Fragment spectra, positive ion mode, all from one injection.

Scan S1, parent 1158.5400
70.0654:167 85.0283:27 91.9105:27 95.0491:96[C6H7O+] 99.0441:146[C5H7O2+] 103.0982:22 109.0285:26 111.0439:89[C6H7O2+] 113.0599:24 125.0605:31 127.0386:33 127.0753:32 141.0548:147[C7H9O3+] 155.0703:999[C8H11O3+] 159.0654:50[C7H11O4+] 172.9865:21 173.0811:129[C8H13O4+] 191.0913:31 205.1069:52[C9H17O5+] 329.0946:21 374.9119:27 473.2123:22 605.7302:31 606.3084:26 758.8076:24 841.6242:27 1061.7428:31 1141.7981:25
Annotation: Ion formula probably C48H88NO30+. Estimated probability 0.58. Retention 4.8 min.
Structure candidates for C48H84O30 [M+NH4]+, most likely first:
COCC1OC2OC3C(COC)OC(OC4C(COC)OC(OC5C(COC)OC(OC6C(COC)OC(OC7C(COC)OC(OC1C(O)C2OC)C(OC)C7O)C(OC)C6O)C(OC)C5O)C(OC)C4O)C(OC)C3O (0.30)
COC1C2OC(CO)C(OC3OC(CO)C(OC4OC(CO)C(OC5OC(CO)C(OC6OC(CO)C(OC7OC(CO)C(O2)C(OC)C7OC)C(OC)C6OC)C(OC)C5OC)C(OC)C4OC)C(OC)C3OC)C1OC (0.08)
something else (0.62)

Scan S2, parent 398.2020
70.0655:446 72.9946:44 75.0444:55[C3H7O2+] 81.0337:480[C5H5O+] 85.0285:127[C4H5O2+] 86.8725:49 87.0441:118[C4H7O2+] 95.0491:138[C6H7O+] 96.1053:57 97.0284:126[C5H5O2+] 97.0948:48 99.0440:447[C5H7O2+] 109.0286:231[C6H5O2+] 110.0713:232 111.0439:215[C6H7O2+] 113.0599:225[C6H9O2+] 125.0596:65[C7H9O2+] 127.0388:92[C6H7O3+] 127.0752:131[C7H11O2+] 137.0607:56[C8H9O2+] 141.0545:310[C7H9O3+] 155.0703:999[C8H11O3+] 159.0651:70[C7H11O4+] 173.0806:407[C8H13O4+] 183.1557:56
Annotation: Ion formula probably C16H32NO10+. Estimated probability 0.82. Retention 4.8 min.

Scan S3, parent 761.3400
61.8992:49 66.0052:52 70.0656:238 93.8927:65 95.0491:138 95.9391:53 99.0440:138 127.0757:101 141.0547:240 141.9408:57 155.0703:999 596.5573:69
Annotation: Fragments with one fitting formula: 155.0703 C8H11O3+, 141.0547 C7H9O3+, 127.0757 C7H11O2+, 99.0440 C5H7O2+, 95.0491 C6H7O+, 70.0656 C4H8N+. Commonly read as 70.0656 (proline immonium), though other structures fit. Retention 4.8 min.

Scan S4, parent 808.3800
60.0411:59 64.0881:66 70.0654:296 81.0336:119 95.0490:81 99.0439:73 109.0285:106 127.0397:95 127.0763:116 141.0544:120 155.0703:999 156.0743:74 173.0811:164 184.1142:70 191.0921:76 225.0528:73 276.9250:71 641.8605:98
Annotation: Fragments with one fitting formula: 155.0703 C8H11O3+, 141.0544 C7H9O3+, 127.0397 C6H7O3+, 109.0285 C6H5O2+, 99.0439 C5H7O2+, 95.0490 C6H7O+, 81.0336 C5H5O+, 70.0654 C4H8N+. Commonly read as 70.0654 (proline immonium), though other structures fit. Retention 4.8 min.

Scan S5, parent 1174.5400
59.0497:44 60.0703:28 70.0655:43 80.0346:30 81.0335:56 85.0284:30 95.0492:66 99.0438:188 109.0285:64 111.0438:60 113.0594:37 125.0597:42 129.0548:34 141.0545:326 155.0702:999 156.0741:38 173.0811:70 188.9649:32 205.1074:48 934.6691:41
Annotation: Fragments with one fitting formula: 155.0702 C8H11O3+, 141.0545 C7H9O3+, 109.0285 C6H5O2+, 99.0438 C5H7O2+, 95.0492 C6H7O+, 81.0335 C5H5O+. Retention 4.8 min.

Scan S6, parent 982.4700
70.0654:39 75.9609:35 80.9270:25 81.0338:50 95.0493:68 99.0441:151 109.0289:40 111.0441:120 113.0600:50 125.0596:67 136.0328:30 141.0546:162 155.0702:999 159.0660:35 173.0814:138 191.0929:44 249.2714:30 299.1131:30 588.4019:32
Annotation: Fragments with one fitting formula: 155.0702 C8H11O3+, 141.0546 C7H9O3+, 125.0596 C7H9O2+, 113.0600 C6H9O2+, 111.0441 C6H7O2+, 99.0441 C5H7O2+, 95.0493 C6H7O+. Retention 4.8 min.

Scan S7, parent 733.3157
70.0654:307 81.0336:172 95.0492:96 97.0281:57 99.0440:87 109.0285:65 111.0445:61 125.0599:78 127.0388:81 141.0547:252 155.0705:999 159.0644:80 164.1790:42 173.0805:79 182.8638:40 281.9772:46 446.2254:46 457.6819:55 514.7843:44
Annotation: Fragments with one fitting formula: 155.0705 C8H11O3+, 141.0547 C7H9O3+, 127.0388 C6H7O3+, 125.0599 C7H9O2+, 111.0445 C6H7O2+, 109.0285 C6H5O2+, 99.0440 C5H7O2+, 97.0281 C5H5O2+, 95.0492 C6H7O+, 81.0336 C5H5O+, 70.0654 C4H8N+. Commonly read as 70.0654 (proline immonium), though other structures fit. Retention 4.8 min.

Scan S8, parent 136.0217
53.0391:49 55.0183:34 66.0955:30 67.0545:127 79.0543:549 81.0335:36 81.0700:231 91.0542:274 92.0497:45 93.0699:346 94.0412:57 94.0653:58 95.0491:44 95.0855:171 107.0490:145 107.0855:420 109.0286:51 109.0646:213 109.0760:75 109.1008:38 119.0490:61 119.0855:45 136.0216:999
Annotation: Unknown. Retention 4.8 min.

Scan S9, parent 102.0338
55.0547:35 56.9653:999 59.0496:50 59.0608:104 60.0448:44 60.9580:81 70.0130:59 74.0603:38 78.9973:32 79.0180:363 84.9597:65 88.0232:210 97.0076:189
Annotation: Unknown. Retention 4.9 min.

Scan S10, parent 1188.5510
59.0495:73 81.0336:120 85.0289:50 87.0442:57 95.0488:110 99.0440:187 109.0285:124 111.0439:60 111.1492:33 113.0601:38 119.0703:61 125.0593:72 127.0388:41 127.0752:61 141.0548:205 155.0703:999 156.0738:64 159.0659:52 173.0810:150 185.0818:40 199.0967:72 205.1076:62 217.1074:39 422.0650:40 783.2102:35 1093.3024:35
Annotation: Fragments with one fitting formula: 173.0810 C8H13O4+, 155.0703 C8H11O3+, 141.0548 C7H9O3+, 127.0752 C7H11O2+, 119.0703 C5H11O3+, 111.0439 C6H7O2+, 109.0285 C6H5O2+, 99.0440 C5H7O2+, 87.0442 C4H7O2+, 81.0336 C5H5O+, 59.0495 C3H7O+. Retention 4.9 min.

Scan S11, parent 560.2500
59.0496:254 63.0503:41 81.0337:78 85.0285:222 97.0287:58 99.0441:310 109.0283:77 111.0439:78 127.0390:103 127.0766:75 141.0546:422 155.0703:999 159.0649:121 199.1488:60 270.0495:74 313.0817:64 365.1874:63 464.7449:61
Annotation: Fragments with one fitting formula: 155.0703 C8H11O3+, 141.0546 C7H9O3+, 127.0390 C6H7O3+, 111.0439 C6H7O2+, 109.0283 C6H5O2+, 99.0441 C5H7O2+, 97.0287 C5H5O2+, 85.0285 C4H5O2+, 81.0337 C5H5O+, 59.0496 C3H7O+. Retention 4.9 min.

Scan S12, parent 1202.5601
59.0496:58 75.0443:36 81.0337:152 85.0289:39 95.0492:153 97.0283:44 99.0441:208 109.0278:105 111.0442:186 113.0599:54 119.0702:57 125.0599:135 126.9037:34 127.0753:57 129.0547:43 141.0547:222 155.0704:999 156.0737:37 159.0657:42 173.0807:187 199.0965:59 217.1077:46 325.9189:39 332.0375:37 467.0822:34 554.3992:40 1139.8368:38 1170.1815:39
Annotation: Fragments with one fitting formula: 155.0704 C8H11O3+, 141.0547 C7H9O3+, 127.0753 C7H11O2+, 125.0599 C7H9O2+, 119.0702 C5H11O3+, 113.0599 C6H9O2+, 111.0442 C6H7O2+, 99.0441 C5H7O2+, 95.0492 C6H7O+, 81.0337 C5H5O+, 59.0496 C3H7O+. Retention 4.9 min.

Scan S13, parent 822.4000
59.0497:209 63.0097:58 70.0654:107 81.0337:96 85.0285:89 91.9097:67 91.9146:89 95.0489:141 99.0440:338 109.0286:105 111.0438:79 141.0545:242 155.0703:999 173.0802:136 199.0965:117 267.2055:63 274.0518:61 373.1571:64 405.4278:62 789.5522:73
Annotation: Fragments with one fitting formula: 155.0703 C8H11O3+, 141.0545 C7H9O3+, 109.0286 C6H5O2+, 99.0440 C5H7O2+, 95.0489 C6H7O+, 85.0285 C4H5O2+, 81.0337 C5H5O+, 70.0654 C4H8N+, 59.0497 C3H7O+. Retention 5.0 min.

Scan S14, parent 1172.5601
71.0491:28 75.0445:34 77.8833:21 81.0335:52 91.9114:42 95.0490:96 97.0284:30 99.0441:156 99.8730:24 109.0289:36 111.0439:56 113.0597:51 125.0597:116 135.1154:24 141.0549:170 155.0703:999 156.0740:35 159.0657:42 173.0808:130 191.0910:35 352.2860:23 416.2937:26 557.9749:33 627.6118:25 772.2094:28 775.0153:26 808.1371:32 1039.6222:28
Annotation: Fragments with one fitting formula: 155.0703 C8H11O3+, 141.0549 C7H9O3+, 125.0597 C7H9O2+, 113.0597 C6H9O2+, 111.0439 C6H7O2+, 99.0441 C5H7O2+, 95.0490 C6H7O+, 81.0335 C5H5O+. Retention 5.0 min.

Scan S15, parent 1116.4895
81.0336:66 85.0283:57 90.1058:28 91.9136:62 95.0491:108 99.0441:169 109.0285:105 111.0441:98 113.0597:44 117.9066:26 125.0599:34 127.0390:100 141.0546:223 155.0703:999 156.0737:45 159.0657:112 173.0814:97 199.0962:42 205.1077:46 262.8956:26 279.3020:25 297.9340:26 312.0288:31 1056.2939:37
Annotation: Fragments with one fitting formula: 155.0703 C8H11O3+, 141.0546 C7H9O3+, 127.0390 C6H7O3+, 111.0441 C6H7O2+, 109.0285 C6H5O2+, 99.0441 C5H7O2+, 95.0491 C6H7O+, 85.0283 C4H5O2+, 81.0336 C5H5O+. Retention 5.0 min.

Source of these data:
Source: Homo sapiens
Mass spectrometer: Q Exactive
Sample metadata: extract: 80% methanol; time: 19:00 h; material: saliva
Title: SEED - Saliva Dataset
Tags: saliva, human, SEED
